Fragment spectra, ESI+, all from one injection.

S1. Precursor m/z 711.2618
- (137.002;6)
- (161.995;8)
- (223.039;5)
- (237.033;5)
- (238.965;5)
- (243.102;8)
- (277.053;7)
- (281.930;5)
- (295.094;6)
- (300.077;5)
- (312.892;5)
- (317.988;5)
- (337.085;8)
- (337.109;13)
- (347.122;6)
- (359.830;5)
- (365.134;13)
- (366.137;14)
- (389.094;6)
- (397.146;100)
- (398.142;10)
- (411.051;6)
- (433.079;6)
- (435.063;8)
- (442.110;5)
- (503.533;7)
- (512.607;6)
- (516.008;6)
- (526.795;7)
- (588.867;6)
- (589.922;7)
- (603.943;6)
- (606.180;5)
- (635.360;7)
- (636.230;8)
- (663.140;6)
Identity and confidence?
Candidate ion formulas, none certain: C32H43N2O16+ 0.09. RT 2.0 min.

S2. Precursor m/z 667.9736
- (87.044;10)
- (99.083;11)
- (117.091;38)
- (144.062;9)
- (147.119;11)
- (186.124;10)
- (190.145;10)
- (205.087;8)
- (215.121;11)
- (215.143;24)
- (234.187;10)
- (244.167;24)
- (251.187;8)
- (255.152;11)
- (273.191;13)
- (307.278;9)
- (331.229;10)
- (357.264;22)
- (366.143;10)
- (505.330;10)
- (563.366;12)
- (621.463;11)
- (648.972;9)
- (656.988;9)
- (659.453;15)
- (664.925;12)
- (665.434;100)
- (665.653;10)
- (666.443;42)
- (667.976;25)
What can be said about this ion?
By mass alone: 117.091 C6H13O2+, 87.044 C4H7O2+. RT 7.8 min.

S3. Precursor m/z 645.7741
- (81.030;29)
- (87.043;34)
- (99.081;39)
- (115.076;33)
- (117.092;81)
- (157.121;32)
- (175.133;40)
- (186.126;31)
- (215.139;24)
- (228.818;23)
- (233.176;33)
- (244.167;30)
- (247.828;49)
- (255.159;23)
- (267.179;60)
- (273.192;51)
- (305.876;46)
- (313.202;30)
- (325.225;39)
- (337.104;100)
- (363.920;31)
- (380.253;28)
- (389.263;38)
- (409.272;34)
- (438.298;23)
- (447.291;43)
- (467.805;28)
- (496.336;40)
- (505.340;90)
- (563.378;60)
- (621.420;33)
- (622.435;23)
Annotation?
By mass alone: 117.092 C6H13O2+, 87.043 C4H7O2+. RT 9.8 min.

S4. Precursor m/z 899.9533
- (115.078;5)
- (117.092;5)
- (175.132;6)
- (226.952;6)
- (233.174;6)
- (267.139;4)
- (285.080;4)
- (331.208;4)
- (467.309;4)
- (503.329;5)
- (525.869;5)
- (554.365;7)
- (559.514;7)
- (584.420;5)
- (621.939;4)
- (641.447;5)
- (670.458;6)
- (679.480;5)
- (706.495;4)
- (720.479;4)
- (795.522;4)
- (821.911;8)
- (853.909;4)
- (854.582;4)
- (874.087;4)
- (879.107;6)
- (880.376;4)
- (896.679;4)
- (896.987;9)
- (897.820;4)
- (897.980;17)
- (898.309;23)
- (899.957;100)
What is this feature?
Mass differences fit C2H6O to 853.909. By mass alone: 117.092 C6H13O2+. RT 10.6 min.

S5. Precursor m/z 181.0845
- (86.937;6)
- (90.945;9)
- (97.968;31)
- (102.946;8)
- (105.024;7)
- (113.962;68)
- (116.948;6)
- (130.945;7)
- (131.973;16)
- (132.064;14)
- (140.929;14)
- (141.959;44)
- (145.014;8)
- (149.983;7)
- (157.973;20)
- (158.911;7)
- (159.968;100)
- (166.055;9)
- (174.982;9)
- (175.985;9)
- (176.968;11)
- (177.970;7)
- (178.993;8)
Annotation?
Reads as inorganic or metal-containing ion. RT 12.4 min.

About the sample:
Organism or sample type: Homo sapiens
Mass spectrometer: maXis
Preparation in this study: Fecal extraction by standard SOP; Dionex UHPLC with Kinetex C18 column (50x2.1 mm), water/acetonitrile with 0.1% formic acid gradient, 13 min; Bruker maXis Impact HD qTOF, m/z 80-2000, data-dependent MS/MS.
Sample: material: feces
Title: Danone fermentation study
Accession: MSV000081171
